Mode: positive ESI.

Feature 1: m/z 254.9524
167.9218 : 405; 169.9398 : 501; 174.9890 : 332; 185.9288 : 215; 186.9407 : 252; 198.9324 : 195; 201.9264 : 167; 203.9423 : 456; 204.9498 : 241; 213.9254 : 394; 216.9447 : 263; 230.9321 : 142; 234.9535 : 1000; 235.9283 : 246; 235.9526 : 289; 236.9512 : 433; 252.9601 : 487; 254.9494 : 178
Reads as inorganic or metal-containing ion. This scan alone may not settle the call. Elutes at 0.2 min.

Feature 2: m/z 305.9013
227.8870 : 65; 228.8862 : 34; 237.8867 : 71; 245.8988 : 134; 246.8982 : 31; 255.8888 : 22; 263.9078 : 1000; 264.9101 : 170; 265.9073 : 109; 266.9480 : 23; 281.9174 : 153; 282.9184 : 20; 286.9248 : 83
Reads as inorganic or metal-containing ion. Elutes at 0.2 min.

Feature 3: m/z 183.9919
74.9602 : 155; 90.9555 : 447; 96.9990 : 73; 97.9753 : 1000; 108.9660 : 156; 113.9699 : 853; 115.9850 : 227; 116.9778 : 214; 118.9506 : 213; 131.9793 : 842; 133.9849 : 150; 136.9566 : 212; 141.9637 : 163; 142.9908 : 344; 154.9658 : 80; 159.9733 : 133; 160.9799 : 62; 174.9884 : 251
Reads as inorganic or metal-containing ion. Elutes at 0.2 min.

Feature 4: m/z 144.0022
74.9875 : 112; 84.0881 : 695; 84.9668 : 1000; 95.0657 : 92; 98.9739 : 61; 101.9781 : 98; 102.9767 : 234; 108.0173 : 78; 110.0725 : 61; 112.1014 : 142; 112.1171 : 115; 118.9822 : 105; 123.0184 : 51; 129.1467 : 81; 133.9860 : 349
Reads as inorganic or metal-containing ion. Elutes at 0.2 min.

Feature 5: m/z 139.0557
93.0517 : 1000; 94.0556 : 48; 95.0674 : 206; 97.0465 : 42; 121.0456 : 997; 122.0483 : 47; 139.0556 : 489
Neutral losses: H2O to 121.0456, CO2 to 95.0674, CH2O2 to 93.0517. Elutes at 0.3 min.

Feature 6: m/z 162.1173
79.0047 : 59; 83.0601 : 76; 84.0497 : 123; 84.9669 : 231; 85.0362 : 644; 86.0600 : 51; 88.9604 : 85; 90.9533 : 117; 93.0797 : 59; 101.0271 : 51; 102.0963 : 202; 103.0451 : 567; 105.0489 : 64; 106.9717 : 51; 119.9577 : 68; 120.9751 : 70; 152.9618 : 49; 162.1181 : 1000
Neutral losses: C3H9N to 103.0451, C2H4O2 to 102.0963. Elutes at 0.3 min.

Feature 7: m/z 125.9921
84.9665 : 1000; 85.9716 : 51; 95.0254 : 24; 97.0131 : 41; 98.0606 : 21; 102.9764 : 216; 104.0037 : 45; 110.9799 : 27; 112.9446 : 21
Reads as inorganic or metal-containing ion. Elutes at 0.4 min.

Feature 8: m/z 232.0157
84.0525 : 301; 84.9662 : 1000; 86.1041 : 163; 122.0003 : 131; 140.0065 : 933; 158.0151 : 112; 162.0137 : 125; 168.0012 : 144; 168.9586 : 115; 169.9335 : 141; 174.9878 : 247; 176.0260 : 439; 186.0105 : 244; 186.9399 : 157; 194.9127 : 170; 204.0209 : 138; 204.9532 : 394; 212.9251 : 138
Neutral losses: CO to 204.0209, CH2O2 to 186.0105, CH2O2 + H2O to 168.0012, C2H2O3 to 158.0151. Elutes at 0.5 min.

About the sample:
Sample origin: Mus musculus
MS platform: impact
Preparation in this study: Tissue homogenized in 50% methanol (aqueous) then 3:1 dichloromethane:methanol (organic); UHPLC C8 column, water/acetonitrile with 0.1% formic acid; Bruker Maxis Impact HD QTOF, positive mode, data-dependent MS/MS.
Time: 8 weeks post-infection
Material: ear tissue, lesion site or matched center
Extract: organic (dichloromethane:methanol 3:1)
Treatment: uninfected control
Project: Leishmania major ear infection Apr 2017
MassIVE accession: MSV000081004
